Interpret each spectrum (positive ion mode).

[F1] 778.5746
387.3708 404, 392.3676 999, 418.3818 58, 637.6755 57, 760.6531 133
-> Composition C45H81NO7P+; not identified further. A better scan would help confirm this. Retention time: 3519 s.

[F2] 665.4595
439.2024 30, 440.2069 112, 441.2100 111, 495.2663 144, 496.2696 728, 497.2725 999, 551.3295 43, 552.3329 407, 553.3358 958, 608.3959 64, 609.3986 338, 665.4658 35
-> Tentative composition C42H64O4P+. What was isolated is the M+2 isotope of that ion. Retention time: 3522 s.

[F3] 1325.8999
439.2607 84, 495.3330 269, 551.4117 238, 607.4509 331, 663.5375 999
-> Tentative composition C84H127O8P2+. This ion alone may not settle the call. Much of the strong signal is not assigned to this ion. Retention time: 3530 s.

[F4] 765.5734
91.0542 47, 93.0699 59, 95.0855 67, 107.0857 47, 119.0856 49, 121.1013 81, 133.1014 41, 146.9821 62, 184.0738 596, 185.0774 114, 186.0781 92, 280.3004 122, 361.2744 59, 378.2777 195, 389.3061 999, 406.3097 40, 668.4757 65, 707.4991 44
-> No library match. No formula scored well. Fragments with one fitting formula: 121.1013 C9H13+, 95.0855 C7H11+, 93.0699 C7H9+. Retention time: 3536 s.

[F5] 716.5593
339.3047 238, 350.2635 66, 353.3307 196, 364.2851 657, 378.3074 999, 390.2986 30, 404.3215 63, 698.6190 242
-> Composition C40H79NO7P+; not identified further. A better scan would help confirm this. Retention time: 3545 s.

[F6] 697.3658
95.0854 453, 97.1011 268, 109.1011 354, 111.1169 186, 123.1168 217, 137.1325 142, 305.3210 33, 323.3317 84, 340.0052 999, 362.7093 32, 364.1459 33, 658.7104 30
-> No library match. No formula scored well. Fragments with one fitting formula: 137.1325 C10H17+, 123.1168 C9H15+, 111.1169 C8H15+, 109.1011 C8H13+, 97.1011 C7H13+, 95.0854 C7H11+. Retention time: 3559 s.

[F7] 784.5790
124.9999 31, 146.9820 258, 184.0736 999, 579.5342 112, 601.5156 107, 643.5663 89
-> Tentative composition C42H84NNaO8P+. This ion alone may not settle the call. Retention time: 3566 s.
Peak formulas, by exact mass: m/z 146.9820 C2H5NaO4P+; m/z 601.5156 C37H70NaO4+ (loss of C5H14NO4P); m/z 643.5663 C40H76NaO4+ (loss of C2H8NO4P)

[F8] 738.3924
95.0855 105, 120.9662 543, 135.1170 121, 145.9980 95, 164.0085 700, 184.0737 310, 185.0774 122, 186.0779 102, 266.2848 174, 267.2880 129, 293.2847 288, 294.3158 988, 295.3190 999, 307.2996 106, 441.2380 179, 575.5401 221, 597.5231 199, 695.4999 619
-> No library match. No formula scored well. Fragments with one fitting formula: 135.1170 C10H15+, 95.0855 C7H11+. Retention time: 3571 s.

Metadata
Organism: Homo sapiens
Acquired on: LTQ Orbitrap Velos
Preparation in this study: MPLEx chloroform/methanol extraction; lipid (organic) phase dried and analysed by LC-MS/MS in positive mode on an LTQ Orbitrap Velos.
Sample: treatment: MERS-CoV delta16 mutant infection; method: lipidomics, positive mode; material: Calu-3 2B4 cells; time: 0 hours
Dataset: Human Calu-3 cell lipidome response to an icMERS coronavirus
